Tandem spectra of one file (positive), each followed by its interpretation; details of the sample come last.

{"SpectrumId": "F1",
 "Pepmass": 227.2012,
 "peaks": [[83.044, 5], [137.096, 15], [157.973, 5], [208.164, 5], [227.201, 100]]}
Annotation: Best ion formula, uncertain: C14H27O2+. Retention time: 534 s.

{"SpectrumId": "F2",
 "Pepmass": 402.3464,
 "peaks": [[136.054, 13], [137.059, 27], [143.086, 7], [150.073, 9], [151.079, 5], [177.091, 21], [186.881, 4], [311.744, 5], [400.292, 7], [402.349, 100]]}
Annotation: Low-mass fragments fit 143.086 C11H11+. Retention time: 552 s.

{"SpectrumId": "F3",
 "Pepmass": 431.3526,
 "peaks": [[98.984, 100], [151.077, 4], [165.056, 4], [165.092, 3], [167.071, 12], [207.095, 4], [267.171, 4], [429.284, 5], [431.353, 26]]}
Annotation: Best ion formula, uncertain: C28H47O3+. This scan alone may not settle the call. Much of the strong signal is not assigned to this ion. Retention time: 553 s.

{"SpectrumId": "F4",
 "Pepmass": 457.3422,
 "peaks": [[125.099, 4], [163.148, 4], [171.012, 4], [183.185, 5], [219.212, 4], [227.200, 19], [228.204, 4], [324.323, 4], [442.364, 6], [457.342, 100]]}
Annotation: Best ion formula, uncertain: C28H45N2O3+. Retention time: 528 s.

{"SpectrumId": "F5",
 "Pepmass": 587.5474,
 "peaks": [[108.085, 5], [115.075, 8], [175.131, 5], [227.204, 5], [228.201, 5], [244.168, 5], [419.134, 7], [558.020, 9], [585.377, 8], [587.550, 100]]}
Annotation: Best ion formula, uncertain: C36H72N2NaO2+. This ion alone may not settle the call. Retention time: 543 s.

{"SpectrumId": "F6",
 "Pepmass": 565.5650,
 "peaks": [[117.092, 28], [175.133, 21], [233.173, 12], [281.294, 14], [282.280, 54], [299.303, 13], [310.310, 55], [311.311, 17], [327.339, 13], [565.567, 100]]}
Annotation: Likely N-[2-(hexadecanoylamino)ethyl]octadecanamide, CCCCCCCCCCCCCCCCCC(=O)NCCNC(=O)CCCCCCCCCCCCCCC or a close isomer (C36H72N2O2, [M+H]+). (p = 0.77). Retention time: 539 s.
Assigned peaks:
- 565.567: precursor
- 310.310: C20H40NO+
- 299.303: C18H39N2O+
- 282.280: C18H36NO+
- 281.294: C18H37N2+
Candidates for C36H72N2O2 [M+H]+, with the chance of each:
- 77% N-[2-(hexadecanoylamino)ethyl]octadecanamide, CCCCCCCCCCCCCCCCCC(=O)NCCNC(=O)CCCCCCCCCCCCCCC
- 23% something else

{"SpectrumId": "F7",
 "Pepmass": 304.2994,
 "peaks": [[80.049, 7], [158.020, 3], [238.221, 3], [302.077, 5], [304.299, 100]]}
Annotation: Composition C21H38N+; not identified further. Retention time: 549 s.

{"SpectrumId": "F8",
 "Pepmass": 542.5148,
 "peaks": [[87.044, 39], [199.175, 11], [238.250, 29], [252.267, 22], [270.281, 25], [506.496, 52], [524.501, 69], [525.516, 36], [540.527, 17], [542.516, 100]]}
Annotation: A weak lead: Cer 33:0;O3, C33H67NO4, [M+H]+. Retention time: 545 s.

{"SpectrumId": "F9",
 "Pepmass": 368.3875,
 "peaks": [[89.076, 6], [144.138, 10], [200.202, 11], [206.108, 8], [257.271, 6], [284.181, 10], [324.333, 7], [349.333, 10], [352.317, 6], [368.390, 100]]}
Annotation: Composition C24H50NO+; not identified further. This scan alone may not settle the call. Retention time: 534 s.

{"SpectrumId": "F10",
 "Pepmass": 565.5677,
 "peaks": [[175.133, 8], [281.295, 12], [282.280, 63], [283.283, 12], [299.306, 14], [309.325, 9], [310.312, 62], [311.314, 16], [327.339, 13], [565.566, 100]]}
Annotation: Best ion formula, uncertain: C36H73N2O2+. This scan alone may not settle the call. Retention time: 543 s.

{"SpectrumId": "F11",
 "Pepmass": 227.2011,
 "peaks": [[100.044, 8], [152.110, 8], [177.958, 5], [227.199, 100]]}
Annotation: Best ion formula, uncertain: C14H27O2+. Retention time: 537 s.

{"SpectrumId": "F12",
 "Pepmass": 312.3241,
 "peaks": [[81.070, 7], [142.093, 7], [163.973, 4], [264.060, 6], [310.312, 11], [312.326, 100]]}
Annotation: Best ion formula, uncertain: C20H42NO+. This scan alone may not settle the call. Retention time: 541 s.

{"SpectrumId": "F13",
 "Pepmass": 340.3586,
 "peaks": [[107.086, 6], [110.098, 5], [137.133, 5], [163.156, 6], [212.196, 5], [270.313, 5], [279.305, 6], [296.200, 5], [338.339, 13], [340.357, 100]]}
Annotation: Best ion formula, uncertain: C22H46NO+. This scan alone may not settle the call. Retention time: 535 s.

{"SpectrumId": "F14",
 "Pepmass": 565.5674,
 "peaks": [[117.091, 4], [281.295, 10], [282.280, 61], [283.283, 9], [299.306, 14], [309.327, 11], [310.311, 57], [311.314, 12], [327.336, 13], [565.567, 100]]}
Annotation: Likely N-[2-(hexadecanoylamino)ethyl]octadecanamide, CCCCCCCCCCCCCCCCCC(=O)NCCNC(=O)CCCCCCCCCCCCCCC or a close isomer (C36H72N2O2, [M+H]+). (p = 0.73). Retention time: 545 s.
Assigned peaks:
- 565.567: precursor
- 327.336: C20H43N2O+
- 310.311: C20H40NO+
- 309.327: C20H41N2+
- 299.306: C18H39N2O+
- 282.280: C18H36NO+
- 281.295: C18H37N2+
- 117.091: C6H13O2+
Candidates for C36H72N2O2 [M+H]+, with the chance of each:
- 73% N-[2-(hexadecanoylamino)ethyl]octadecanamide, CCCCCCCCCCCCCCCCCC(=O)NCCNC(=O)CCCCCCCCCCCCCCC
- 27% something else

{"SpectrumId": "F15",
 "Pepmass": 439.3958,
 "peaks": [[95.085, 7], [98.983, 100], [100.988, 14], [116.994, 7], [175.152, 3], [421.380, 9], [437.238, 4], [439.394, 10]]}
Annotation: Best ion formula, uncertain: C31H51O+. This scan alone may not settle the call. Much of the strong signal is not assigned to this ion. Retention time: 534 s.

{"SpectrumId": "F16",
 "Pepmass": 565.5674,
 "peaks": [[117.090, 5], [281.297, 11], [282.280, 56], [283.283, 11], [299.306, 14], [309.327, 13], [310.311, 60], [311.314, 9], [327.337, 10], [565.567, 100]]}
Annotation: Likely N-[2-(hexadecanoylamino)ethyl]octadecanamide, CCCCCCCCCCCCCCCCCC(=O)NCCNC(=O)CCCCCCCCCCCCCCC or a close isomer (C36H72N2O2, [M+H]+). (p = 0.73). Retention time: 544 s.
Assigned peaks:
- 565.567: precursor
- 327.337: C20H43N2O+
- 310.311: C20H40NO+
- 309.327: C20H41N2+
- 299.306: C18H39N2O+
- 282.280: C18H36NO+
- 117.090: C6H13O2+
Candidates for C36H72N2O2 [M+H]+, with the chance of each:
- 73% N-[2-(hexadecanoylamino)ethyl]octadecanamide, CCCCCCCCCCCCCCCCCC(=O)NCCNC(=O)CCCCCCCCCCCCCCC
- 27% something else

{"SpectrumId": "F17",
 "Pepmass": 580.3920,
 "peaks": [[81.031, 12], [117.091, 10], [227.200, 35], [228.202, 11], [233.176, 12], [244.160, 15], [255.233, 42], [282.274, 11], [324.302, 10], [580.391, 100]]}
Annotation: Low-mass fragments fit 117.091 C6H13O2+. Retention time: 542 s.

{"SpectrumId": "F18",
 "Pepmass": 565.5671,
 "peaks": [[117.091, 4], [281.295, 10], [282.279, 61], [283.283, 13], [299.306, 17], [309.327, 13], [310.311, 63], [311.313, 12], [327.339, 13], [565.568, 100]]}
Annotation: Likely N-[2-(hexadecanoylamino)ethyl]octadecanamide, CCCCCCCCCCCCCCCCCC(=O)NCCNC(=O)CCCCCCCCCCCCCCC or a close isomer (C36H72N2O2, [M+H]+). (p = 0.73). Retention time: 546 s.
Assigned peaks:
- 565.568: precursor
- 310.311: C20H40NO+
- 309.327: C20H41N2+
- 299.306: C18H39N2O+
- 282.279: C18H36NO+
- 281.295: C18H37N2+
- 117.091: C6H13O2+
Candidates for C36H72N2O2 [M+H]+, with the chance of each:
- 73% N-[2-(hexadecanoylamino)ethyl]octadecanamide, CCCCCCCCCCCCCCCCCC(=O)NCCNC(=O)CCCCCCCCCCCCCCC
- 27% something else

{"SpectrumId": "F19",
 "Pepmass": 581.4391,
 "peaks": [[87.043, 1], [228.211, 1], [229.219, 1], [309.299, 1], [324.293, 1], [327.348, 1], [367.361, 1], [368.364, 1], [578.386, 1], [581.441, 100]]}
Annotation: Best ion formula, uncertain: C32H62NaO7+. This ion alone may not settle the call. Retention time: 551 s.

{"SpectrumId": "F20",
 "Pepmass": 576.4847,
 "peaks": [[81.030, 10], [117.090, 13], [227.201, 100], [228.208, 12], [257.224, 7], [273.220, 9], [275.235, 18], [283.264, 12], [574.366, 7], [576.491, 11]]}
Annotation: Best ion formula, uncertain: C32H66NO7+. This ion alone may not settle the call. (p = 0.74). Retention time: 553 s.
Assigned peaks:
- 283.264: C18H35O2+
- 275.235: C19H31O+
- 273.220: C19H29O+
- 227.201: C14H27O2+
- 117.090: C6H13O2+

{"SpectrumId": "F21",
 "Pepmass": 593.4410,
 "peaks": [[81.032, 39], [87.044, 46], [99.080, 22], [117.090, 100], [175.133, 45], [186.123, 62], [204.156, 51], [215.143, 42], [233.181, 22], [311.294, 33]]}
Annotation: A weak lead: HexCer 24:1;O3, C30H57NO9, [M+NH4]+. This scan alone may not settle the call. (p = 0.66). Retention time: 550 s.
Assigned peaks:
- 311.294: C20H39O2+
- 215.143: C15H19O+
- 175.133: C9H19O3+
- 117.090: C6H13O2+
- 99.080: C6H11O+
- 87.044: C4H7O2+

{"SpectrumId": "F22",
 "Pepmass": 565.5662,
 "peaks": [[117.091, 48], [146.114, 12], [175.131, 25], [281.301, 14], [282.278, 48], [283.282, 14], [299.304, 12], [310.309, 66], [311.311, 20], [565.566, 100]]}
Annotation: Likely N-[2-(hexadecanoylamino)ethyl]octadecanamide, CCCCCCCCCCCCCCCCCC(=O)NCCNC(=O)CCCCCCCCCCCCCCC or a close isomer (C36H72N2O2, [M+H]+). This scan alone may not settle the call. (p = 0.73). Retention time: 538 s.
Assigned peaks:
- 565.566: precursor
- 310.309: C20H40NO+
- 299.304: C18H39N2O+
- 282.278: C18H36NO+
- 117.091: C6H13O2+
Candidates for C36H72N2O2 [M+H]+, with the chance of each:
- 73% N-[2-(hexadecanoylamino)ethyl]octadecanamide, CCCCCCCCCCCCCCCCCC(=O)NCCNC(=O)CCCCCCCCCCCCCCC
- 27% something else

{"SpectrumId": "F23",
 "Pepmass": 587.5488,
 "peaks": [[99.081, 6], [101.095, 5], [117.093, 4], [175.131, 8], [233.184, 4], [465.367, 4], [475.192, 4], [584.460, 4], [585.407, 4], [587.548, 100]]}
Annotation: Composition C36H72N2NaO2+; not identified further. This ion alone may not settle the call. Retention time: 545 s.

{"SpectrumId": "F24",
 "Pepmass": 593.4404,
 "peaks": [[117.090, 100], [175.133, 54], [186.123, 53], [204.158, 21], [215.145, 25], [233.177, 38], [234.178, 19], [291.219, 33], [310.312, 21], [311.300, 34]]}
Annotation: Best ion formula, uncertain: C30H61N2O9+. This scan alone may not settle the call. Retention time: 552 s.

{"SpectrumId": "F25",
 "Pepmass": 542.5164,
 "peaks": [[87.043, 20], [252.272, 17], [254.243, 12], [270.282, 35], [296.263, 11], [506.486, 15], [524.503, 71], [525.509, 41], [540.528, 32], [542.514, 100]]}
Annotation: A weak lead: Cer 33:0;O3, C33H67NO4, [M+H]+. Retention time: 549 s.

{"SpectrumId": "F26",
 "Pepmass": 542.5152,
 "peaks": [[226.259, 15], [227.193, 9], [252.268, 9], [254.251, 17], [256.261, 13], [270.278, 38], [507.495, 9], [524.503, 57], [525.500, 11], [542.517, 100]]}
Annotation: Ion C33H68NO4+, likely [M+H]+ of C33H67NO4; structure open. Retention time: 544 s.

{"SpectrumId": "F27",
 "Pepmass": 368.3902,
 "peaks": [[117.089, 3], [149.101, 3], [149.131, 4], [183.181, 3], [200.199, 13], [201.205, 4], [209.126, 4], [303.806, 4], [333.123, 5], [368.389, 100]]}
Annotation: Best ion formula, uncertain: C24H50NO+. This scan alone may not settle the call. Retention time: 532 s.

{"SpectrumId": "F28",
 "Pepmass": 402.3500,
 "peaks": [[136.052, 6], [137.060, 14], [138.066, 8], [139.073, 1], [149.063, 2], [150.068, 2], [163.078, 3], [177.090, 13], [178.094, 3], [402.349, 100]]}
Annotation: Low-mass fragments fit 138.066 C6H8N3O+, 137.060 C8H9O2+. Retention time: 551 s.

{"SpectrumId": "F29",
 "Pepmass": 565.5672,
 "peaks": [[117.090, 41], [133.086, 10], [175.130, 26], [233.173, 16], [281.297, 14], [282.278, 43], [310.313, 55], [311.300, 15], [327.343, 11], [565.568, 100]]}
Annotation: Best ion formula, uncertain: C36H73N2O2+. This scan alone may not settle the call. Retention time: 537 s.

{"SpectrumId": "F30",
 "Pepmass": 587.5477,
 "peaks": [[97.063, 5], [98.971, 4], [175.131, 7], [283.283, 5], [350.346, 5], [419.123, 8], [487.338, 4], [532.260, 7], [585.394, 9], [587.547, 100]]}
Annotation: Best ion formula, uncertain: C36H72N2NaO2+. This ion alone may not settle the call. Retention time: 544 s.

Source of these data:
Organism or sample type: Homo sapiens
MS platform: maXis impact HD
Sample: method: reverse-phase C18 LC-MS, maXis Impact HD qTOF; material: stool (fecal swab); extract: 90% ethanol-water
Dataset: American Gut Phase 1 - Metabolomics
